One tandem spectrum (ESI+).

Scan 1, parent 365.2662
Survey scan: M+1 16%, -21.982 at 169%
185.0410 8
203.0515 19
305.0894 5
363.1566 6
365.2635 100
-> Composition C20H38NaO4+; not identified further. Another ion of the same compound would help confirm this. Elutes at 6.5 min. CE 27.

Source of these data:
Organism: Helicoverpa armigera
Acquired on: Thermo Fusion Tribrid Orbitrap
Study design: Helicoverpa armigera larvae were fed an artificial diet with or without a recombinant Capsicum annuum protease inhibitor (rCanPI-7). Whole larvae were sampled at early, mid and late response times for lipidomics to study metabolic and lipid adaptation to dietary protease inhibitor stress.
This injection: method: positive mode; treatment: artificial diet (control); material: whole larvae; time: early response (0.5-6 h); medium: artificial diet
Data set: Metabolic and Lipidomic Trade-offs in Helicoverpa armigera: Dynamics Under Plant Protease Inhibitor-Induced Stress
